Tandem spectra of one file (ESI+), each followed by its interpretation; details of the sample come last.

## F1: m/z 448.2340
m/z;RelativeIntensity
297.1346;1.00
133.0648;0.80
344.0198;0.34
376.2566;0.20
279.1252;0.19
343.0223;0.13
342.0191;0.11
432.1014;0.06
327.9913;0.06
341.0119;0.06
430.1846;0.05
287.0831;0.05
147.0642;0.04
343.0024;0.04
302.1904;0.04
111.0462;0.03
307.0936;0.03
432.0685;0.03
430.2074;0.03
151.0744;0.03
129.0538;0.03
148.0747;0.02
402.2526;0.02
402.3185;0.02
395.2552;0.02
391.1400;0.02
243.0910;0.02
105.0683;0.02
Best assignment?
Ion C24H34NO7+, likely [M+NH4]+ of C24H30O7; structure open. A better scan would help confirm this. Observed at 19.0 min.
Assigned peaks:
m/z 133.0648 C9H9O+
m/z 279.1252 C15H19O5+ loss of C9H15NO2
m/z 297.1346 C15H21O6+ loss of C9H13NO

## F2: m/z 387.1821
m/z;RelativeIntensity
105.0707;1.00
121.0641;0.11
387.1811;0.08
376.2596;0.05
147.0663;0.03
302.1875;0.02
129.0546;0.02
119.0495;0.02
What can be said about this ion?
Ion C22H27O6+, likely [M+H]+ of C22H26O6; structure open. Observed at 19.0 min.
Assigned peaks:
m/z 105.0707 C8H9+
m/z 121.0641 C8H9O+
m/z 387.1811 C22H27O6+ (precursor)
Ranked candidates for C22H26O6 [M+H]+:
51% Cc1ccc(C2OC3COC(c4ccc(C)cc4)OC3C(C(O)CO)O2)cc1
5% Cc1ccc(C2OCC(C3OC(c4ccc(C)cc4)OC3C(O)CO)O2)cc1
4% Cc1ccc(C2OCC(C(O)C(O)C3COC(c4ccc(C)cc4)O3)O2)cc1
40% not listed

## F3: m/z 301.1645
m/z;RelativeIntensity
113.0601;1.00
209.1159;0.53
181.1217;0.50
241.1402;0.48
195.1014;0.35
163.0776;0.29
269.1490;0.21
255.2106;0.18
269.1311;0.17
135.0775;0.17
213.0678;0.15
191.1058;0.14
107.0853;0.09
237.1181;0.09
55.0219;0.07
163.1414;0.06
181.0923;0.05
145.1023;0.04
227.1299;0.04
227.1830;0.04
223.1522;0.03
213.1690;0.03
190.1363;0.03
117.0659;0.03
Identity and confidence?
Ion formula probably C15H25O6+. This ion alone may not settle the call. Observed at 19.0 min.

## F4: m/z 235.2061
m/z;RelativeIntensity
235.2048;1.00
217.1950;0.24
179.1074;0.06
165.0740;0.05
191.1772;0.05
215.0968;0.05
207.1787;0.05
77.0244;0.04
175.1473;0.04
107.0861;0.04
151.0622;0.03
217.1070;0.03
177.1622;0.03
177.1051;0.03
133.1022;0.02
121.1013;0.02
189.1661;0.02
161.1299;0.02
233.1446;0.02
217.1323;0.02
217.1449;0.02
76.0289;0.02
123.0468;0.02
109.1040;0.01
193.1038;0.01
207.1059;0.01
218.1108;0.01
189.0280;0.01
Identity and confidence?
Ion formula C16H27O+; adduct and structure open. Observed at 19.1 min.

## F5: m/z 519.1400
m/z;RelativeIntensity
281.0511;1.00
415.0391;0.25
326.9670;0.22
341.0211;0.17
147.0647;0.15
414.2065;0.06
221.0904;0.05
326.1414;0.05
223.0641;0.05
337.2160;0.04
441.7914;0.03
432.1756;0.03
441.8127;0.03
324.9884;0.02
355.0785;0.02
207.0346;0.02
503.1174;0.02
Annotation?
Reads as siloxane background ion. Observed at 19.1 min.

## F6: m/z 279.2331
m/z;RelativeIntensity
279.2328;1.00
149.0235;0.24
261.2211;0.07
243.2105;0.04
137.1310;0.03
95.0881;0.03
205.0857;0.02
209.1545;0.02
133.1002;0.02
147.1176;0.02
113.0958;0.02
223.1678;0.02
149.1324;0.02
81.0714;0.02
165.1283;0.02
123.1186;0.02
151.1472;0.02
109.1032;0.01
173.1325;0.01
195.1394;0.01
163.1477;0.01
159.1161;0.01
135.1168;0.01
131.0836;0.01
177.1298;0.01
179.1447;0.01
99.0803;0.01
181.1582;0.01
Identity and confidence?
Ion C18H31O2+, likely [M+H]+ of C18H30O2; structure open. Observed at 19.1 min.

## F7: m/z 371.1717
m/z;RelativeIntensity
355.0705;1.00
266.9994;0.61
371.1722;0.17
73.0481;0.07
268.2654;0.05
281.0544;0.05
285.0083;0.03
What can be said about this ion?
Reads as siloxane background ion. Observed at 19.1 min.

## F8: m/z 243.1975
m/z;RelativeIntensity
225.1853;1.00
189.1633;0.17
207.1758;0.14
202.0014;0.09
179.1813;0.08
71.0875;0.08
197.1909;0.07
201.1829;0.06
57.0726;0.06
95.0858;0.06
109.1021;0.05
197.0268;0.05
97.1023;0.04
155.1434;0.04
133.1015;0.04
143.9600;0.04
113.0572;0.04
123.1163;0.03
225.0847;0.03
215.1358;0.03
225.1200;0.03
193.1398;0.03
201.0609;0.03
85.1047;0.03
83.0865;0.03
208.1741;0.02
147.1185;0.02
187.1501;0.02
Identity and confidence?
Ion C14H27O3+, likely [M+H]+ of C14H26O3; structure open. Likely class: Fatty Acyls. Observed at 19.1 min.
Assigned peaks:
m/z 95.0858 C7H11+ loss of C7H16O3
m/z 97.1023 C7H13+ loss of C7H14O3
m/z 109.1021 C8H13+ loss of C6H14O3
m/z 133.1015 C10H13+ loss of C4H14O3
m/z 155.1434 C10H19O+ loss of C4H8O2
m/z 189.1633 C14H21+ loss of 3 H2O
m/z 197.1909 C13H25O+ loss of CH2O2
m/z 207.1758 C14H23O+ loss of 2 H2O
m/z 225.1853 C14H25O2+ loss of H2O

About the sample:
Organism or sample type: Aspergillus sydowii
Instrument: TripleTOF 5600
Sample metadata: treatment: 5.13 M NaCl; time: 4 days; material: culture supernatant; strain: EXF-12860; method: TripleTOF 5600+ positive, Phenyl-Hexyl nanoLC
Data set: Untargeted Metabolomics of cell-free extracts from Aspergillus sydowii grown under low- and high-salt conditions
Tags: untargeted metabolomics, exometabolome, aspergillus
